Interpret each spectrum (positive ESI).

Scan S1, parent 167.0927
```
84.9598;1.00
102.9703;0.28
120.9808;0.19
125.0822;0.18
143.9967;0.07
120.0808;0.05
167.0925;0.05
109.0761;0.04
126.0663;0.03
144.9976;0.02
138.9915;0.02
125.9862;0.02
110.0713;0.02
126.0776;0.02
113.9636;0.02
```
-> Best ion formula, uncertain: C7H11N4O+. This spectrum alone may not be enough to confirm it. Much of the strong signal is not assigned to this ion. RT = 0.5 min

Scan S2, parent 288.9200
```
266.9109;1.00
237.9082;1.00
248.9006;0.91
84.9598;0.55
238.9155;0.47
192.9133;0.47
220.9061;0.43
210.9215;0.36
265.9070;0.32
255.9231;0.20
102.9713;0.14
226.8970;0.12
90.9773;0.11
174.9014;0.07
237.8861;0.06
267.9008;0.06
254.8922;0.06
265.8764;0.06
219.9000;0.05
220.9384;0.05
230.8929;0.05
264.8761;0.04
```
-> Likely inorganic or metal-containing ion. RT = 0.6 min

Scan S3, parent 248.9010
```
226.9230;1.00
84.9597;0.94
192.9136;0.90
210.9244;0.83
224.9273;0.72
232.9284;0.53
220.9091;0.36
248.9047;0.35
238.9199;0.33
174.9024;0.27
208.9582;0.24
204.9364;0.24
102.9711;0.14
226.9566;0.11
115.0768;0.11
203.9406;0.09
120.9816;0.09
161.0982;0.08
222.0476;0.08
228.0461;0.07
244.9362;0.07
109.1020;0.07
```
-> Likely inorganic or metal-containing ion. RT = 0.7 min

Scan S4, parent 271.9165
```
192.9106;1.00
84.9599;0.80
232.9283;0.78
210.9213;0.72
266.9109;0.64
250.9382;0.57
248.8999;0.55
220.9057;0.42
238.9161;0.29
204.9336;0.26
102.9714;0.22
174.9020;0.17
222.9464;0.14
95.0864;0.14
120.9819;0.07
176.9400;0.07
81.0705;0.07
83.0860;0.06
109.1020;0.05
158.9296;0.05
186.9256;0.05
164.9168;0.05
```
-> Likely inorganic or metal-containing ion. RT = 0.7 min

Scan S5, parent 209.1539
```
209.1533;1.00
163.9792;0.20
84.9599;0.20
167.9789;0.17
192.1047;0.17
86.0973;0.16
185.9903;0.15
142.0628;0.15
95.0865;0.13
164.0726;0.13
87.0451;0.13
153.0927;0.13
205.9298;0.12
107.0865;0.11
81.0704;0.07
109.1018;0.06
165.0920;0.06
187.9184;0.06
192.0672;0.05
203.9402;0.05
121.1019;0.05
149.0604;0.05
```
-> Fragments with one fitting formula: 165.0920 C10H13O2+, 109.1018 C8H13+, 107.0865 C8H11+, 95.0865 C7H11+, 87.0451 C4H7O2+, 86.0973 C5H12N+, 81.0704 C6H9+. No formula scored well. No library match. RT = 0.7 min

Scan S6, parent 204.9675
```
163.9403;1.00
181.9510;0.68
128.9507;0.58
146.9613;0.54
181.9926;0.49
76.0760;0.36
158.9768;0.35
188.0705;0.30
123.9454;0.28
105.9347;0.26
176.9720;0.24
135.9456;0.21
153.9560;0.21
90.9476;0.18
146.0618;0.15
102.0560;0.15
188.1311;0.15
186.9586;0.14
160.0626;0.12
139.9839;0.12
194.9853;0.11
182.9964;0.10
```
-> Likely inorganic or metal-containing ion. A better scan would help confirm this. RT = 0.7 min

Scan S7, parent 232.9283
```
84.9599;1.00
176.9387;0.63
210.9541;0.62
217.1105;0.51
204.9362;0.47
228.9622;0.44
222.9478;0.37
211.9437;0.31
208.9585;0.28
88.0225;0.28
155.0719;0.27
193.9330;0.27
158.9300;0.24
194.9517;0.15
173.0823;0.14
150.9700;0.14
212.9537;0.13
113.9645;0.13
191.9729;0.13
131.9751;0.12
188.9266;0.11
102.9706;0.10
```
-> Likely inorganic or metal-containing ion. RT = 0.7 min

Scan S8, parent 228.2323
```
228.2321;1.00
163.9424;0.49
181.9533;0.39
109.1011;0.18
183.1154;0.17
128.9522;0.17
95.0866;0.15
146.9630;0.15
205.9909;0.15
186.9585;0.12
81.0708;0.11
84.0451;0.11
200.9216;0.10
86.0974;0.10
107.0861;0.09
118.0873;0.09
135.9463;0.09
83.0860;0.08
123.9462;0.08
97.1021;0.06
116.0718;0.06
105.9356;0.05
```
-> Best ion formula, uncertain: C14H30NO+. RT = 0.8 min

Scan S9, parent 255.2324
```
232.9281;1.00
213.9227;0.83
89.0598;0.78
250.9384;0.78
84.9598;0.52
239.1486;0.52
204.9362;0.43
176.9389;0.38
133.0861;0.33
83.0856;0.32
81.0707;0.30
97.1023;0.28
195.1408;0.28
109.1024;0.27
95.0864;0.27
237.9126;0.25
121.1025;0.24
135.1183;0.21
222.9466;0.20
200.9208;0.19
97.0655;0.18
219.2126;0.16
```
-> Ion C16H31O2+, likely [M+H]+ of C16H30O2; structure open. Much of the strong signal is not assigned to this ion. RT = 0.8 min

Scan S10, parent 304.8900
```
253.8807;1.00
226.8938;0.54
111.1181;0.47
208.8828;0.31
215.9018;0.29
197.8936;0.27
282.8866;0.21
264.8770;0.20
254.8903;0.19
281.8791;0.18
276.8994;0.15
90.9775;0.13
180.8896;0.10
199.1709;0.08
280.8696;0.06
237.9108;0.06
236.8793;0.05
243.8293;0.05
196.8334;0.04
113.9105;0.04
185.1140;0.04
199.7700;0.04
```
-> Likely inorganic or metal-containing ion. RT = 0.8 min

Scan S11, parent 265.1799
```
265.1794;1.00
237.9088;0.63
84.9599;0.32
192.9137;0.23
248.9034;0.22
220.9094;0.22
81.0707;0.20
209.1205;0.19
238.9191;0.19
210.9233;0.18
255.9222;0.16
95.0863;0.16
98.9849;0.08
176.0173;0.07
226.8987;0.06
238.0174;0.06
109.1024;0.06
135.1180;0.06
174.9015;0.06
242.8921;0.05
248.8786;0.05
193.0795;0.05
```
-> Best ion formula, uncertain: C16H25O3+. Much of the strong signal is not assigned to this ion. RT = 0.9 min

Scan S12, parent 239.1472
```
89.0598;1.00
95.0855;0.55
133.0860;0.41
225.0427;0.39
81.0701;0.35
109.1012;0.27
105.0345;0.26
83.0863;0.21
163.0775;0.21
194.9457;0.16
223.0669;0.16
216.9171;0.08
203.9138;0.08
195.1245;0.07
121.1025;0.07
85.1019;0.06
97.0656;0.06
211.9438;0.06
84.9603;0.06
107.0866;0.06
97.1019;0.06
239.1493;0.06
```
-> Tentatively pentaethylene glycol, OCCOCCOCCOCCOCCO (C10H22O6, [M+H]+). A better scan would help confirm this. RT = 0.9 min.
Ranked candidates for C10H22O6 [M+H]+: 66% pentaethylene glycol, OCCOCCOCCOCCOCCO | 34% none of these
Annotated peaks: 239.1493: C10H23O6+ precursor | 133.0860: C6H13O3+ | 109.1012: C8H13+ | 107.0866: C8H11+ | 105.0345: C7H5O+ | 97.1019: C7H13+ | 97.0656: C6H9O+ | 95.0855: C7H11+ | 89.0598: C4H9O2+ | 85.1019: C6H13+ | 83.0863: C6H11+ | 81.0701: C6H9+

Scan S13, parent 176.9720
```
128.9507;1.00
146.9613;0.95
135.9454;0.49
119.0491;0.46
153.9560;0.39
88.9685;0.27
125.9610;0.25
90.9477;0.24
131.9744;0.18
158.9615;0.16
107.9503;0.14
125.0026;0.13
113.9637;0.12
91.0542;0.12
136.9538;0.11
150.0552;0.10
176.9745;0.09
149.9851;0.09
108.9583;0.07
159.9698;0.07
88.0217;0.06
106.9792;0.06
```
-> Likely inorganic or metal-containing ion. RT = 1.0 min

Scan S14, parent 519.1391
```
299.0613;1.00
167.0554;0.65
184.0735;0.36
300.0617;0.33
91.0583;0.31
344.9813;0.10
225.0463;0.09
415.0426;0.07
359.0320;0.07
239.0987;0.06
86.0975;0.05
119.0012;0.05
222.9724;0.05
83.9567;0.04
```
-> Likely siloxane background ion. RT = 1.0 min

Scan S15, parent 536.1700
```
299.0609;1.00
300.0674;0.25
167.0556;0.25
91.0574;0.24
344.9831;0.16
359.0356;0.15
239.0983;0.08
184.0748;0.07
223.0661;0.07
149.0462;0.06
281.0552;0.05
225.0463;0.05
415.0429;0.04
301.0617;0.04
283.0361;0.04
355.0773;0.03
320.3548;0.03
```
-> Likely siloxane background ion. RT = 1.3 min

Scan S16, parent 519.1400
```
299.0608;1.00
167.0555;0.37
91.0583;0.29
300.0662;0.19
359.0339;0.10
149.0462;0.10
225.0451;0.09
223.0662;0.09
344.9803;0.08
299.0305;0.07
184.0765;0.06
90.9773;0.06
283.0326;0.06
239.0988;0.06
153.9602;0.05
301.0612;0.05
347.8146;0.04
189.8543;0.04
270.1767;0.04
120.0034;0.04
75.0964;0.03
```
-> Likely siloxane background ion. RT = 1.9 min

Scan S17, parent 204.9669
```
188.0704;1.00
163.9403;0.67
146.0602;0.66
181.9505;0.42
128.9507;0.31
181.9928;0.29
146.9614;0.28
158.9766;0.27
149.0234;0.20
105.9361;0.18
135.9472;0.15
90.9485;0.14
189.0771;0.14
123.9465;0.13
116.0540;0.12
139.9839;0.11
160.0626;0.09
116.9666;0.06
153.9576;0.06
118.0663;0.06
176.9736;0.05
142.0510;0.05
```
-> Likely inorganic or metal-containing ion. RT = 1.9 min

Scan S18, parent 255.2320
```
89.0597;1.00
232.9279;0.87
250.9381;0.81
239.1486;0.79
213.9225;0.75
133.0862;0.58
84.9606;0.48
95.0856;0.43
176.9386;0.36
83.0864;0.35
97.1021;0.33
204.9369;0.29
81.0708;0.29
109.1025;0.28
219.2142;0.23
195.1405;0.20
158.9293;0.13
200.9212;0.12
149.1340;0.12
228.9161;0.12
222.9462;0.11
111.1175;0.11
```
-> Ion C16H31O2+, likely [M+H]+ of C16H30O2; structure open. Much of the strong signal is not assigned to this ion. RT = 2.0 min

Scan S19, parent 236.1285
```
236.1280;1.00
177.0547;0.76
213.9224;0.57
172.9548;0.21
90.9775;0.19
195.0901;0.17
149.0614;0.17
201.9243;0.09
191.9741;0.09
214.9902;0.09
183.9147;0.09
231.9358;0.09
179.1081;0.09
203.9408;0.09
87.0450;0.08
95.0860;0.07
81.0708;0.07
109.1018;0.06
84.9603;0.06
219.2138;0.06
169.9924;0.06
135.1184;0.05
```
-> Precursor loses C3H9N to 177.0547. Fragments with one fitting formula: 109.1018 C8H13+, 95.0860 C7H11+, 87.0450 C4H7O2+, 81.0708 C6H9+. No formula scored well. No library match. RT = 2.1 min

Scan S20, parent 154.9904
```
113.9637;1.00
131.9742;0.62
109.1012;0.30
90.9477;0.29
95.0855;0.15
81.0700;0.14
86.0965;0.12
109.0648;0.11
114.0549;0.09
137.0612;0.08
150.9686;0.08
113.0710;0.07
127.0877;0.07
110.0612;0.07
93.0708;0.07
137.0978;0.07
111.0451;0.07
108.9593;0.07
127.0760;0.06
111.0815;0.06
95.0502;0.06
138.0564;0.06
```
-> Probably not a sample metabolite as such: iron adduct ion, FeC4H7N2O+. RT = 2.1 min

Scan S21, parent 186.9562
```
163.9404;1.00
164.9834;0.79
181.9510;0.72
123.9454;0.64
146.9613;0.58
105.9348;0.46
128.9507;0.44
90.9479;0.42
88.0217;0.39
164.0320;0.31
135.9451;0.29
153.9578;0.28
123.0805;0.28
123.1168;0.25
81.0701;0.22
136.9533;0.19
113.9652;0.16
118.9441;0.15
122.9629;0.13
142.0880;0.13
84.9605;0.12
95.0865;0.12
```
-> Likely inorganic or metal-containing ion. RT = 2.5 min

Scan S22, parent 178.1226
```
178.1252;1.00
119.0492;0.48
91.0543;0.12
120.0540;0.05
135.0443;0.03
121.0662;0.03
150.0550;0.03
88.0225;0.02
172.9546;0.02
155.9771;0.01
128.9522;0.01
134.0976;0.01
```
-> Precursor loses C3H9N to 119.0492. Ranked ion formulas (unconfirmed): C11H16NO+, score 0.52. Top candidate: [M+H]+ of C11H15NO. Assuming C11H16NO+: fragments: 119.0492 C8H7O+, 91.0543 C7H7+. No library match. RT = 2.5 min

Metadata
Listed for the study as a whole: Homo sapiens, Propionibacterium acnes
Acquired on: Q Exactive
Preparation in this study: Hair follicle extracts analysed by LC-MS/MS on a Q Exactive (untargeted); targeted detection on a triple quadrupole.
Study: hair follicles propimycin detection
